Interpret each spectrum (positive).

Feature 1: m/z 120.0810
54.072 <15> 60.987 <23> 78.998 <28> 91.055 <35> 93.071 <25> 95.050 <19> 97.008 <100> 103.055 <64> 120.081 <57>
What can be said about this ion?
The ion is C8H10N+. The spectrum may be mixed. Eluted at 2.8 min. Collision energy 55.

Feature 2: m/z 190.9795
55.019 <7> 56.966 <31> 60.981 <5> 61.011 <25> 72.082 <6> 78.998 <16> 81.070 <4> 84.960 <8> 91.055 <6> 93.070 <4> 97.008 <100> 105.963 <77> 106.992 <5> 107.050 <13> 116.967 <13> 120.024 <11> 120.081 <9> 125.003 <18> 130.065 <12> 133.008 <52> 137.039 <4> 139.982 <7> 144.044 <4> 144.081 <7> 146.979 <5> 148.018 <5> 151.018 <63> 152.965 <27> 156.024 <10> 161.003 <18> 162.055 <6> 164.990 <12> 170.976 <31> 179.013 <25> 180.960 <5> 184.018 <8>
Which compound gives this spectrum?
Likely inorganic or metal-containing ion. A better scan would help confirm this. Confidence 0.78. Eluted at 2.8 min. Collision energy 55.

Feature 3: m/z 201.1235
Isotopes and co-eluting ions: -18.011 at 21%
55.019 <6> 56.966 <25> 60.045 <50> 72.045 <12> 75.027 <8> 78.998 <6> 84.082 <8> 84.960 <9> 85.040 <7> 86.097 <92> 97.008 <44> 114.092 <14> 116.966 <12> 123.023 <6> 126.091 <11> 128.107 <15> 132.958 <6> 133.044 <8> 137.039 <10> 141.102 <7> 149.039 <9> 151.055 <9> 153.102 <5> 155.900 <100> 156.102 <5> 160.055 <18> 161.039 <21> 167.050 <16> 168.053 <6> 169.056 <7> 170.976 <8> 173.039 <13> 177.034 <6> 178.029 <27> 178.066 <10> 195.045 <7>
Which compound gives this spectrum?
C9H17N2O3+; most likely C9H16N2O3 as [M+H]+. No structure assigned. Some main peaks are unassigned, so the spectrum may be mixed. Eluted at 2.8 min. Collision energy 55.

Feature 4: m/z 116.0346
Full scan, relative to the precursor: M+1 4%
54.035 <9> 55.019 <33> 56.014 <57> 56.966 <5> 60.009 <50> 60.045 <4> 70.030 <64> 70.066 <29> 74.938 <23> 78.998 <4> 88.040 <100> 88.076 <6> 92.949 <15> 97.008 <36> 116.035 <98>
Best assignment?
C4H6NO3+; most likely C4H5NO3 as [M+H]+. No structure assigned. Confidence 0.83. Eluted at 2.8 min. Collision energy 55.
Annotated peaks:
- 54.035 C3H4N+
- 55.019 C3H3O+
- 56.014 C2H2NO+
- 60.009 CH2NO2+
- 60.045 C2H6NO+
- 70.030 C3H4NO+
- 88.040 C3H6NO2+
- 116.035 C4H6NO3+ (precursor)
Structure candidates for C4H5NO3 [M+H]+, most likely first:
- N-Hydroxysuccinimide, O=C1CCC(=O)N1O (27%)
- not listed (73%)

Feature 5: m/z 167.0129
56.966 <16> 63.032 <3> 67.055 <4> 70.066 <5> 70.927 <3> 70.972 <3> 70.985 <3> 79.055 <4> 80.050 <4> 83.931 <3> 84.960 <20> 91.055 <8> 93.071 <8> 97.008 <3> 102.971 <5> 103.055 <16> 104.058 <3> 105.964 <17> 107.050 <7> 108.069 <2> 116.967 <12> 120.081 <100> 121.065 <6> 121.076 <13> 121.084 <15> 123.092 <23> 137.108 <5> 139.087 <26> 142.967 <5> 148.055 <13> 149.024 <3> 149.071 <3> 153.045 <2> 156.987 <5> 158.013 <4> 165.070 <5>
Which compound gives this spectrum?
No confident formula. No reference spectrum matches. Eluted at 2.8 min. Collision energy 55.

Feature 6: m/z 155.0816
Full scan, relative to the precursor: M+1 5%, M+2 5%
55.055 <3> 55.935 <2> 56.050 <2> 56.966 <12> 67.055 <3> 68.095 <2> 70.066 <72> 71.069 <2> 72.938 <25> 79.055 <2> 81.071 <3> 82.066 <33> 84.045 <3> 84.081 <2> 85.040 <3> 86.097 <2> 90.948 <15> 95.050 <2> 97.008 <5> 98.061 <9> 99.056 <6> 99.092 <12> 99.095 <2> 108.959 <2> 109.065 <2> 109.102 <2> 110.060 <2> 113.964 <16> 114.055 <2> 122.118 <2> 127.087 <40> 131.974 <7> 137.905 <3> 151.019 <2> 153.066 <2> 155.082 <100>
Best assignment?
Likely Cyclo-prolylglycine, O=C1NCC(=O)N2CCCC12 or a close isomer (C7H10N2O2, [M+H]+). Confidence 0.75. Eluted at 2.8 min. Collision energy 55.
Annotated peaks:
- 67.055 C5H7+
- 70.066 C4H8N+
- 81.071 C6H9+
- 82.066 C5H8N+
- 85.040 C3H5N2O+
- 98.061 C5H8NO+
- 99.056 C4H7N2O+
- 99.092 C5H11N2+
- 127.087 C6H11N2O+
- 155.082 C7H11N2O2+ (precursor)
Structure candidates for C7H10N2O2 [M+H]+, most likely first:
- Cyclo-prolylglycine, O=C1NCC(=O)N2CCCC12 (75%)
- not listed (25%)

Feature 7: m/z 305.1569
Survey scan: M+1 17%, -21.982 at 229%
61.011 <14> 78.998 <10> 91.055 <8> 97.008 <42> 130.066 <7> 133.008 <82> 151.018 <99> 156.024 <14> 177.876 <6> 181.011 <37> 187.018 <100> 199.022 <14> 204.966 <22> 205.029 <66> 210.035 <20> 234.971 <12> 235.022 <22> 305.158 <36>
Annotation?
Low-mass fragments fit 91.055 C7H7+. No confident formula. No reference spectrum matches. Eluted at 2.8 min. Collision energy 55.

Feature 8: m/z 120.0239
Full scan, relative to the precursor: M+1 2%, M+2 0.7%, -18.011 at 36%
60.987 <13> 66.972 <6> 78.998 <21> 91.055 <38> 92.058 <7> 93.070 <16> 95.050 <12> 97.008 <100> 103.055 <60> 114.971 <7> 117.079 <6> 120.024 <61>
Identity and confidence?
No confident formula. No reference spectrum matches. Eluted at 2.8 min. Collision energy 55.

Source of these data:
Source: Bacteroides thetaiotaomicron
Mass spectrometer: Thermo Q-Exactive HF
Material: microbial cells
Treatment: 13C-labelled inulin tracer
Time: 24 h
Strain: ATCC 29148
Method: Fmoc-derivatization-LC-HRMS
Title: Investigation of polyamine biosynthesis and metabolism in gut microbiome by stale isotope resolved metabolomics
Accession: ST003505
